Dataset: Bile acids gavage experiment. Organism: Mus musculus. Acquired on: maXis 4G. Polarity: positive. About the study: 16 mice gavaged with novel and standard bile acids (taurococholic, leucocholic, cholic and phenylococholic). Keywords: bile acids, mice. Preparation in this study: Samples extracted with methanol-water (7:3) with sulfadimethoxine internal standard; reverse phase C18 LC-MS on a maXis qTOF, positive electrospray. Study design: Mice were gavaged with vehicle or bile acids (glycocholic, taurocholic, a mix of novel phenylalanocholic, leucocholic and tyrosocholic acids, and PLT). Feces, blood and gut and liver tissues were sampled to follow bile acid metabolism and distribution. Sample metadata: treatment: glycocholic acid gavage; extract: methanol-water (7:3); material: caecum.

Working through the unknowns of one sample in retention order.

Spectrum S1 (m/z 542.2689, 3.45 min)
86.1009 0.219
136.0797 0.387
157.1364 0.720
185.1288 0.820 "C9H17N2O2+"
185.1665 0.416
187.1108 0.196 "C11H13N3+•"
187.1470 0.202
213.1630 0.338 "C16H21+"
215.1392 0.508 "C10H19N2O3+"
236.1127 1.000 "C9H18NO6+"
243.1333 0.348 "C11H19N2O4+"
244.1666 0.199 "C11H22N3O3+"
279.1703 0.366 "C15H23N2O3+"
349.1968 0.469 "C15H29N2O7+"
377.1910 0.254 "C16H29N2O8+"
409.2068 0.211 "C18H33O10+"
458.2263 0.227 "C21H34N2O9+•"
542.2690 0.498 "precursor"
Interpretation: Likely formula C25H39N3O10 ([M+H]+, ion C25H40N3O10+). This scan alone may not settle the call.
Structure candidates for C25H39N3O10 [M+H]+, most likely first: CC(C)CC(NC(=O)C(NCC(=O)C(O)C(O)C(O)CO)C(C)O)C(=O)NC(Cc1ccccc1)C(=O)O (in silico), p=0.15 | none of these, p=0.85

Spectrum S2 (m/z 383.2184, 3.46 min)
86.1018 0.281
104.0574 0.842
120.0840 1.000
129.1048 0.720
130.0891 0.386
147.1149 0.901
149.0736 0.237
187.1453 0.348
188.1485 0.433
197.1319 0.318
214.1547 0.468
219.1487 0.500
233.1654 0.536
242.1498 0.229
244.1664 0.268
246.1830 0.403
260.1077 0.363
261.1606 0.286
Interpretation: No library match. No formula scored well.

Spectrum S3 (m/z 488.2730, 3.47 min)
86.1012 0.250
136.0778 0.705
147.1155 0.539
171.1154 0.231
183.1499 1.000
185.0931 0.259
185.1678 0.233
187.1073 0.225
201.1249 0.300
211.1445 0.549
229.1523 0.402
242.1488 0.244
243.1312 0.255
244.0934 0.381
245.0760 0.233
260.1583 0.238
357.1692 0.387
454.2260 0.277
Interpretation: Ion formula probably C26H38N3O6+.

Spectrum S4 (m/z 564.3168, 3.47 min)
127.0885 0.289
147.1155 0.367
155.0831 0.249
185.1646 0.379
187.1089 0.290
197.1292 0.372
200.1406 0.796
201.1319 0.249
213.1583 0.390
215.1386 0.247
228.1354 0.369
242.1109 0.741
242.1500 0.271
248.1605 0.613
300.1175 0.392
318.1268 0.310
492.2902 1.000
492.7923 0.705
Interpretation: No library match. No formula scored well.

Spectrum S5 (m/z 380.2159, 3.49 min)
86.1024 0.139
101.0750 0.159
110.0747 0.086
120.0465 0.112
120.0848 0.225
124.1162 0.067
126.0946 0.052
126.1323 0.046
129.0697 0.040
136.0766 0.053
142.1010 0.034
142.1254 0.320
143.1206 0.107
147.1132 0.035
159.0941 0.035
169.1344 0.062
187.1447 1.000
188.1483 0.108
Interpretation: Likely formula C19H29N3O5 ([M+H]+, ion C19H30N3O5+). Much of the strong signal is not assigned to this ion.

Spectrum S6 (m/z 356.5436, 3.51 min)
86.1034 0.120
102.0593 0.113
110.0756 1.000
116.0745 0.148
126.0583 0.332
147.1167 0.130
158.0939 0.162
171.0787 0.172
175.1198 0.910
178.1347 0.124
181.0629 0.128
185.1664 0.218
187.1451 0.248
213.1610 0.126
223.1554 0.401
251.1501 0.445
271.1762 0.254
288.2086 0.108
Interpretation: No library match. No formula scored well. Small ions: 147.1167 C11H15+.

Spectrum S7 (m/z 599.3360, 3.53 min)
86.1026 0.140
120.0845 0.072
136.0787 0.084
141.1056 0.238
143.1215 0.104
169.0988 1.000
171.1138 0.112 "C8H15N2O2+"
185.1299 0.095
201.1245 0.418 "C9H17N2O3+"
203.1404 0.250 "C9H19N2O3+"
229.1194 0.231
235.1183 0.071
254.1870 0.117 "C13H24N3O2+"
282.1804 0.337
326.1697 0.316
371.2283 0.414
372.2303 0.126
397.2066 0.280
Interpretation: Likely formula C27H46N6O9 ([M+H]+, ion C27H47N6O9+). Class: Polypeptides.

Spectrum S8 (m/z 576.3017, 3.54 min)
102.0598 0.148
104.0581 0.145
120.0849 0.181 "C5H14NS+"
136.0785 0.185 "C5H14NOS+"
183.1497 0.260 "C10H19N2O+"
185.1653 0.147 "C10H21N2O+"
187.1031 0.192
197.1279 0.129 "C10H17N2O2+"
201.1220 0.176
203.1397 0.140 "C9H19N2O3+"
213.0884 0.145 "C9H13N2O4+"
215.1401 1.000 "C10H19N2O3+"
217.0832 0.130 "C8H13N2O5+"
217.1368 0.434 "C10H21N2OS+"
225.1234 0.121 "C11H17N2O3+"
243.1337 0.726 "C11H19N2O4+"
245.1377 0.169
374.1718 0.133 "C11H28N5O7S+"
Interpretation: Likely formula C25H45N5O8S ([M+H]+, ion C25H46N5O8S+). This scan alone may not settle the call.

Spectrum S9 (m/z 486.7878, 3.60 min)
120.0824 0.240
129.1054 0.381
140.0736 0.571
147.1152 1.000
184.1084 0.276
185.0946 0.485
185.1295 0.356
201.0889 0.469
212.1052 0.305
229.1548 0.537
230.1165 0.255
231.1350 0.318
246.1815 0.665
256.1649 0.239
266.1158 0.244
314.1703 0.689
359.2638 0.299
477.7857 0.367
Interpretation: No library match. No formula scored well.

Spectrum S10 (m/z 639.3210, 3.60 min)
116.0739 0.199
120.0846 0.145
136.0776 0.156
197.1278 0.130 "C10H17N2O2+"
201.1232 0.138 "C9H17N2O3+"
215.1382 0.143 "C10H19N2O3+"
218.1013 0.115
236.1128 1.000 "C9H18NO6+"
263.1378 0.822
264.1385 0.113
279.1341 0.116 "C14H19N2O4+"
295.1635 0.156
313.1735 0.231
331.1846 0.164 "C10H27N4O8+"
341.1712 0.131 "C16H25N2O6+"
349.1947 0.551 "C27H25+"
350.1970 0.129
377.1887 0.312 "C11H29N4O10+"
Interpretation: Likely formula C30H46N4O11 ([M+H]+, ion C30H47N4O11+). Class: Carboxylic acids and derivatives.
Structure candidates for C30H46N4O11 [M+H]+, most likely first: CC(C)CC(NC(=O)C(NCC(=O)C(O)C(O)C(O)CO)C(C)O)C(=O)NC(Cc1ccccc1)C(=O)N1CCCC1C(=O)O (in silico), p=0.09 | CCC(C)C(NC(=O)C(NCC(=O)C(O)C(O)C(O)CO)C(C)O)C(=O)NC(Cc1ccccc1)C(=O)N1CCCC1C(=O)O (in silico), p=0.09 | none of these, p=0.82

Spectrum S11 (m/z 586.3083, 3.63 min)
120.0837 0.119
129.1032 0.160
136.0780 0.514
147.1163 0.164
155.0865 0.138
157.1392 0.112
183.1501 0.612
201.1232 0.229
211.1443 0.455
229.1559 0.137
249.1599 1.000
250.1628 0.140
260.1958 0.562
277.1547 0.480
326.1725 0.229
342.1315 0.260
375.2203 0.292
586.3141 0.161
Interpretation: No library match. No formula scored well. Small ions: 155.0865 C12H11+, 147.1163 C11H15+, 129.1032 C6H13N2O+.

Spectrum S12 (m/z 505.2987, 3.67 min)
86.1012 0.051
102.0599 0.018
110.0759 0.029
120.0827 0.040
129.1058 0.030
136.0783 0.352
137.0794 0.042
147.1170 0.021
159.0936 0.019
183.1499 0.081 "C10H19N2O+"
185.0940 0.017
187.1461 0.021
211.1432 0.025
215.1379 0.021
229.1549 1.000 "C11H21N2O3+"
230.1572 0.147
231.1599 0.017
249.1606 0.122 "C14H21N2O2+"
Interpretation: Ion formula probably C26H41N4O6+. This scan alone may not settle the call.

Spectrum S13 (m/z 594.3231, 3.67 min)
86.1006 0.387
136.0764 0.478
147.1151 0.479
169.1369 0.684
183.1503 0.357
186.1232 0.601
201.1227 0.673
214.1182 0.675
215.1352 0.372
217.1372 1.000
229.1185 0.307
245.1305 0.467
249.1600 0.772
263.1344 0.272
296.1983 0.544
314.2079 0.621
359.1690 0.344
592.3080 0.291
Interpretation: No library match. No formula scored well. Small ions: 136.0764 C8H10NO+.

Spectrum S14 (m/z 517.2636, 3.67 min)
110.0742 0.267
136.0769 0.801 "C8H10NO+"
150.0584 0.416
173.0926 0.291 "C7H13N2O3+"
173.1305 0.384
197.1285 0.435 "C10H17N2O2+"
201.0876 0.328 "C8H13N2O4+"
201.1242 0.314 "C9H17N2O3+"
215.1385 1.000 "C10H19N2O3+"
243.1347 0.252 "C11H19N2O4+"
251.1113 0.496
285.1507 0.281
286.1746 0.288
326.1722 0.283 "C15H24N3O5+"
357.2127 0.277 "C16H29N4O5+"
397.2053 0.377
399.1684 0.273
435.1859 0.466 "C20H27N4O7+ loss of C6H10"
Interpretation: Ion formula probably C26H37N4O7+. This ion alone may not settle the call.

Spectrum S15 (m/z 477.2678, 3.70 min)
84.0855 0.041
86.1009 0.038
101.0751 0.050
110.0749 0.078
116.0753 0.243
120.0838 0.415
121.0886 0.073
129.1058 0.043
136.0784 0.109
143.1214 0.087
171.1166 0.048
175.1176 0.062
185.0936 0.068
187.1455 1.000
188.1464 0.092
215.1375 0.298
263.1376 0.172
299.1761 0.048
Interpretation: Composition C24H37N4O6+; not identified further. This scan alone may not settle the call.

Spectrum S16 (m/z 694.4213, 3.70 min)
110.0762 0.278
136.0781 0.149
214.1571 0.116
223.1548 0.620
242.1491 0.301
251.1496 1.000
313.1887 0.093
316.2206 0.095 "C11H26N9O2+"
361.1966 0.556
362.1941 0.092
379.2072 0.552
426.2689 0.156 "C15H36N7O7+"
444.2769 0.213
492.2921 0.404
493.2964 0.122
563.3292 0.362 "C26H43N8O6+"
564.3327 0.140
694.4254 0.811 "precursor"
Interpretation: Likely formula C32H55N9O8 ([M+H]+, ion C32H56N9O8+).

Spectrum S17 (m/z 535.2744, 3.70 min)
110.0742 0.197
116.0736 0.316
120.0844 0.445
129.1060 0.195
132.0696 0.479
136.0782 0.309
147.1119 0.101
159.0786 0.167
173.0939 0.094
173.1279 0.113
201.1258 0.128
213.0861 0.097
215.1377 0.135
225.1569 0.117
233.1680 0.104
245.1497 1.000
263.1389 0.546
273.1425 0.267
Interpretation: Ion formula probably C26H39N4O8+.

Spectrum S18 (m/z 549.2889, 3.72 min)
86.1012 0.108
100.0794 0.098
110.0765 0.106
116.0738 0.289
120.0847 0.325
129.1074 0.110
136.0781 0.092
146.0834 1.000 "C9H10N2+•"
169.0986 0.056
173.0948 0.058
201.1315 0.056
215.1381 0.064
239.1744 0.080
259.1650 0.597 "C12H23N2O4+"
260.1660 0.120
263.1386 0.307 "C14H19N2O3+"
264.1421 0.060
287.1607 0.249 "C13H23N2O5+"
Interpretation: Ion formula probably C27H41N4O8+.

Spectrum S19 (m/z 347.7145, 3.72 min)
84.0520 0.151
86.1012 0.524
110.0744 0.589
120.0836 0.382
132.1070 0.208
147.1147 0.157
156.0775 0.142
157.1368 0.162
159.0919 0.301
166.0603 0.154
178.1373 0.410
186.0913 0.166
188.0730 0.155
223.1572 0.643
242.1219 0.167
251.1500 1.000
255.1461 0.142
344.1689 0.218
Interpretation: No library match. No formula scored well.

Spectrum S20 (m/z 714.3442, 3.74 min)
120.0842 0.932
129.1048 0.246
136.0785 1.000
187.1451 0.833 "C9H19N2O2+"
205.0984 0.234 "C11H13N2O2+"
215.1389 0.852 "C10H19N2O3+"
227.1747 0.849
228.1406 0.256
229.1557 0.518 "C11H21N2O3+"
242.1477 0.249 "C9H18N6O2+•"
262.1219 0.290
263.1364 0.260 "C9H19N4O5+"
280.1306 0.296
322.1534 0.248
337.1546 0.260 "C20H21N2O3+"
342.2016 0.291
385.2444 0.520
500.2078 0.304
Interpretation: Likely formula C34H47N7O10 ([M+H]+, ion C34H48N7O10+). This scan alone may not settle the call.

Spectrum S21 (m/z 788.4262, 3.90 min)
197.1288 0.186 "C10H17N2O2+"
242.1496 0.340 "C11H20N3O3+"
259.1744 0.143
272.1587 1.000
273.1622 0.129
276.1340 0.146 "C14H18N3O3+"
299.1696 0.141 "C12H27O8+"
344.1971 0.127 "C19H26N3O3+"
370.2067 0.475
387.1644 0.156
389.2136 0.164
419.2253 0.539
420.2307 0.202
472.2500 0.283
489.2790 0.367
517.2743 0.992
518.2761 0.302
788.4310 0.311 "precursor"
Interpretation: Ion formula probably C37H58N9O10+.

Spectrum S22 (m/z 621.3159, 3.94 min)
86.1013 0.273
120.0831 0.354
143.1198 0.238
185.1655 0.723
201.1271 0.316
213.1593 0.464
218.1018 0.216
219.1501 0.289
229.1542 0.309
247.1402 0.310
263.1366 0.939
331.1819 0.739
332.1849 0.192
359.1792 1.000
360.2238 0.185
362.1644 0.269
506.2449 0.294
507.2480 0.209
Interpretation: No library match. Tentative formulas, best first: C32H49N2O8S+, score 0.09.

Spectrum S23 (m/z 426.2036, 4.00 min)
84.0484 0.073
110.0754 0.065
116.0739 0.085
120.0856 0.133
126.0968 0.103
136.0760 0.083 "C8H10NO+"
141.0662 0.068 "C6H9N2O2+"
147.1132 0.066 "C6H15N2O2+"
159.0907 0.074
180.1027 1.000 "C10H14NO2+"
185.1095 0.064
187.0858 0.069
194.0317 0.084
200.1384 0.063
201.1226 0.134
211.1435 0.072 "C11H19N2O2+"
229.0590 0.067
233.0399 0.070
Interpretation: Ion formula probably C20H32N3O5S+. Class: Carboxylic acids and derivatives.

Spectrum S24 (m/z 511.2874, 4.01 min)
120.0855 0.296
141.1055 0.159
147.1134 0.184 "C6H15N2O2+"
171.1509 1.000
187.1452 0.159
197.1284 0.172 "C10H17N2O2+"
199.1445 0.729 "C10H19N2O2+"
199.1814 0.170 "C11H23N2O+"
201.1221 0.173 "C7H18N2NaO3+"
213.1195 0.173 "C5H17N4O5+"
215.1378 0.257 "C8H20N2NaO3+"
221.1301 0.151
229.1548 0.178 "C11H21N2O3+"
233.1620 0.334
286.1530 0.155 "C14H21N3NaO2+"
313.1592 0.139 "C23H21O+"
359.1915 0.270
416.2077 0.459
Interpretation: Likely formula C26H40N4O5 ([M+Na]+, ion C26H40N4NaO5+). Class: Polypeptides. This ion alone may not settle the call.

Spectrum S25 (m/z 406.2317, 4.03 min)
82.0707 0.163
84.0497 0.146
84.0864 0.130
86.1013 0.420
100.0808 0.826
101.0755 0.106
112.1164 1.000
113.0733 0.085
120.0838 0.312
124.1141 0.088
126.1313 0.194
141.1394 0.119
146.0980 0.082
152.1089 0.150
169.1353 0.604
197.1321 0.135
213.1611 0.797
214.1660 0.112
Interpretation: Ion formula probably C21H32N3O5+. This scan alone may not settle the call. Much of the strong signal is not assigned to this ion.
